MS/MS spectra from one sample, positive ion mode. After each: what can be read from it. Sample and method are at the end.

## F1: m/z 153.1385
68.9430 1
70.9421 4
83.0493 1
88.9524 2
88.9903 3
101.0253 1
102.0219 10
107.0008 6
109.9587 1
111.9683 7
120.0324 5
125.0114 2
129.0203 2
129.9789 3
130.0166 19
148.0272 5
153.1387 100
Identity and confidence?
Best ion formula, uncertain: C9H17N2+. Another ion of the same compound would help confirm this. RT = 13 s

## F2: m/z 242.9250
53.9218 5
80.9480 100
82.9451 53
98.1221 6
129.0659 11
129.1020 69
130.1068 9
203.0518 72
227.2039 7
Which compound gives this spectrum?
Formula: undetermined. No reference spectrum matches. RT = 18 s

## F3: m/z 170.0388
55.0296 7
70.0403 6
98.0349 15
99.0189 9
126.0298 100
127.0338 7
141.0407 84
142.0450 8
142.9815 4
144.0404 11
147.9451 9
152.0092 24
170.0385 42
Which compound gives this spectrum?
[M+H]+ of C5H4N4O3, probably Uric acid, O=c1[nH]c(=O)c2[nH]c(O)nc2[nH]1. Class: Imidazopyrimidines. What was isolated is the M+1 isotope of that ion. Estimated probability 0.83. RT = 25 s

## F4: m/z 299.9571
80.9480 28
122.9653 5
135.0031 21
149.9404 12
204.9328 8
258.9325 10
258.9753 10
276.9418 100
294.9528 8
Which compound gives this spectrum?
Reads as inorganic or metal-containing ion. Estimated probability 0.65. RT = 25 s

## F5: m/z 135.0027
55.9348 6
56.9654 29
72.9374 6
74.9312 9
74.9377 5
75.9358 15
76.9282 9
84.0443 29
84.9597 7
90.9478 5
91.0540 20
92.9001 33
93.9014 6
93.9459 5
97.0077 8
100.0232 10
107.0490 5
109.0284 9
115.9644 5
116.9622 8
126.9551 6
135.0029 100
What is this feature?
Reads as inorganic or metal-containing ion. Estimated probability 0.65. RT = 26 s

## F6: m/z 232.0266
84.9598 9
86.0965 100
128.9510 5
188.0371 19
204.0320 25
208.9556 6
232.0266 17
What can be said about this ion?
Precursor loses CO to 204.0320, CO2 to 188.0371. Formula: undetermined. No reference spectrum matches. RT = 31 s

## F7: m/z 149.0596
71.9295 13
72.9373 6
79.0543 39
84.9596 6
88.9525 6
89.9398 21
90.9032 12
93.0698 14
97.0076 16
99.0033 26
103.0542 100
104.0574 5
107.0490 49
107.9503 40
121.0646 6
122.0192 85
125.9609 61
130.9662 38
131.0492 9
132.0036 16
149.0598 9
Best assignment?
Likely formula C9H8O2 ([M+H]+, ion C9H9O2+). Much of the strong signal is not assigned to this ion. RT = 47 s

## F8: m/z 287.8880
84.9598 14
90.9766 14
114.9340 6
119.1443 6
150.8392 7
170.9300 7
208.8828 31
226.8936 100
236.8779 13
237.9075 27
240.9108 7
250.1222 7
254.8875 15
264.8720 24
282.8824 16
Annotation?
Reads as inorganic or metal-containing ion. Estimated probability 0.80. RT = 52 s

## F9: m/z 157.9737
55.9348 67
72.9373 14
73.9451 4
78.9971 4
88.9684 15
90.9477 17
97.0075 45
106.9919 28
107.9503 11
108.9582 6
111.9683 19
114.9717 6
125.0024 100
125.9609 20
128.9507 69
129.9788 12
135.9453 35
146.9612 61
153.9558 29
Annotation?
Reads as inorganic or metal-containing ion. Estimated probability 0.80. RT = 93 s

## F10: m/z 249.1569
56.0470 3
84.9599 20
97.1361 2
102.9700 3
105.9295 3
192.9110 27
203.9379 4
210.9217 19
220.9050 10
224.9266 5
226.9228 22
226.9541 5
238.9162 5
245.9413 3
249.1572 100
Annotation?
Reads as inorganic or metal-containing ion. Estimated probability 0.80. RT = 99 s

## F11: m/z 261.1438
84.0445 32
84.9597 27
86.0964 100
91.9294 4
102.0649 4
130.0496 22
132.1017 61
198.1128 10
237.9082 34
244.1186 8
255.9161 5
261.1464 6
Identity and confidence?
Tentatively gamma-Glutamylleucine, CC(C)CC(NC(=O)CCC(N)C(=O)O)C(=O)O or a related isomer (C11H20N2O5, [M+H]+). Estimated probability 0.56. RT = 108 s.
Chance of each structure for C11H20N2O5 [M+H]+: gamma-Glutamylleucine, CC(C)CC(NC(=O)CCC(N)C(=O)O)C(=O)O: 56% | gamma-Glu-Ile, CCC(C)C(NC(=O)CCC(N)C(=O)O)C(=O)O: 15% | 2-[[(4S)-4-amino-4-carboxybutanoyl]amino]hexanoic acid, CCCCC(NC(=O)CCC(N)C(=O)O)C(=O)O: 8% | none of these: 21%
Fragment ions: 84.0445 C4H6NO+ | 86.0964 C5H12N+ | 130.0496 C5H8NO3+ | 132.1017 C6H14NO2+ | 198.1128 C10H16NO3+ (loss of CH5NO2) | 244.1186 C11H18NO5+ (loss of NH3) | 261.1464 precursor

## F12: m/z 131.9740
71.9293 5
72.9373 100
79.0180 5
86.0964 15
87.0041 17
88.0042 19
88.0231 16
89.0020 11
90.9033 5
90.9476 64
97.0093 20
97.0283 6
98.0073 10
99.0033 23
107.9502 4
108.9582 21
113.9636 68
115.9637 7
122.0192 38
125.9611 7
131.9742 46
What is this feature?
Reads as iron adduct ion (FeC2H6NO2+). Estimated probability 0.97. RT = 200 s

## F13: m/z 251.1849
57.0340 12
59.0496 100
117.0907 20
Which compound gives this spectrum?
Tentatively Tetrapropylene glycol, CC(O)COC(C)COC(C)COC(C)CO (C12H26O5, [M+H]+). Estimated probability 0.52. RT = 259 s.
Chance of each structure for C12H26O5 [M+H]+: Tetrapropylene glycol, CC(O)COC(C)COC(C)COC(C)CO: 52% | CC(O)COCC(C)OC(C)COCC(C)O: 7% | 1-[2-[2-(2-hydroxypropoxy)propoxy]propoxy]propan-2-ol, CC(O)COCC(C)OCC(C)OCC(C)O: 6% | 3-[3-[3-(3-hydroxypropoxy)propoxy]propoxy]propan-1-ol, OCCCOCCCOCCCOCCCO: 4% | none of these: 31%
Fragment ions: 57.0340 C3H5O+ | 59.0496 C3H7O+ | 117.0907 C6H13O2+

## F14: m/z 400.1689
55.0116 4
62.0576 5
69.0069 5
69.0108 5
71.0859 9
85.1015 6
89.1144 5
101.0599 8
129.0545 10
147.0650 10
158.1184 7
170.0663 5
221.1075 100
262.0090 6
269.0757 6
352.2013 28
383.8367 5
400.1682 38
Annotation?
[M+H]+ of C21H25N3O3S, probably Quetiapine Sulfoxide, [O-][S+]1c2ccccc2N=C(N2CCN(CCOCCO)CC2)c2ccccc21. Estimated probability 0.74. RT = 266 s.
Chance of each structure for C21H25N3O3S [M+H]+: Quetiapine Sulfoxide, [O-][S+]1c2ccccc2N=C(N2CCN(CCOCCO)CC2)c2ccccc21: 74% | [O-][N+]1(CCOCCO)CCN(C2=Nc3ccccc3Sc3ccccc32)CC1: 3% | none of these: 23%
Fragment ions: 71.0859 C5H11+ | 85.1015 C6H13+ | 101.0599 C5H9O2+ | 129.0545 C6H9O3+ | 158.1184 C8H16NO2+ | 221.1075 C15H13N2+ | 352.2013 C21H26N3O2+ (loss of OS) | 400.1682 precursor

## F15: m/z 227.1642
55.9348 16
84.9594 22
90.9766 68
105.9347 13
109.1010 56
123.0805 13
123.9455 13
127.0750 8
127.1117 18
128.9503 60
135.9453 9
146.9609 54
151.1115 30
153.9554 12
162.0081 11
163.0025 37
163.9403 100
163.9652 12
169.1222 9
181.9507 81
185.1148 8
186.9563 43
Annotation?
Best ion formula, uncertain: C13H23O3+. Much of the strong signal is not assigned to this ion. RT = 269 s

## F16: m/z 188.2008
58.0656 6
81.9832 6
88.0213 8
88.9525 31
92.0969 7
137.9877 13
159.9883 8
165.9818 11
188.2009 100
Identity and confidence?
Likely formula C11H25NO ([M+H]+, ion C11H26NO+). RT = 286 s

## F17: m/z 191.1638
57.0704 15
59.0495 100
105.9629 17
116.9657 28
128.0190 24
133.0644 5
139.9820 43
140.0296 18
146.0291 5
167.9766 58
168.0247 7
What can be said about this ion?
Likely formula C10H22O3 ([M+H]+, ion C10H23O3+). Much of the strong signal is not assigned to this ion. RT = 335 s

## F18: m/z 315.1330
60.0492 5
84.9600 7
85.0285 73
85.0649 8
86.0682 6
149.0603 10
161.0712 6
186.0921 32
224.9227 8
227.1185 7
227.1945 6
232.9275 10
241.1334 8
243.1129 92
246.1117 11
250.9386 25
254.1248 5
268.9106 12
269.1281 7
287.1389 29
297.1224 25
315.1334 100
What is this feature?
Precursor loses H2O to 297.1224, CO to 287.1389. Formula: undetermined. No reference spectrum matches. RT = 336 s

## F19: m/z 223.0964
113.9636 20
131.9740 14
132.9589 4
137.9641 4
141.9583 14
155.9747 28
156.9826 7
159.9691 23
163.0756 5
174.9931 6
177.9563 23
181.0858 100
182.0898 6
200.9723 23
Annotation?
Likely formula C12H14O4 ([M+H]+, ion C12H15O4+). Much of the strong signal is not assigned to this ion. RT = 352 s

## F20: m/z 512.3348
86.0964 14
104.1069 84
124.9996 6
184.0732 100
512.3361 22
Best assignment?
A weak lead: LPC 16:0;O, C24H50NO8P, [M+H]+. Estimated probability 0.98. RT = 368 s.
Fragment ions: 86.0964 C5H12N+ | 104.1069 C5H14NO+ | 124.9996 C2H6O4P+ | 184.0732 C5H15NO4P+ | 512.3361 precursor

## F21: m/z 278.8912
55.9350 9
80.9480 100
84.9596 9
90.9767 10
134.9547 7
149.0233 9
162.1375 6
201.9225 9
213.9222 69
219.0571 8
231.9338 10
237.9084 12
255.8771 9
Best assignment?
Reads as inorganic or metal-containing ion. Estimated probability 0.80. RT = 368 s

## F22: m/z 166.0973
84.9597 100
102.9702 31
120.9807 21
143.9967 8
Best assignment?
Best ion formula, uncertain: C8H12N3O+. This spectrum alone may not be enough to confirm it. Much of the strong signal is not assigned to this ion. RT = 369 s

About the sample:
Organism: Homo sapiens
MS platform: Q Exactive
Material: serum (NIST SRM 1950)
Method: C18 Polar column, Q Exactive, LC-MS/MS
Dose: dilution factor 0.25
Extract: 80% ethanol
Study: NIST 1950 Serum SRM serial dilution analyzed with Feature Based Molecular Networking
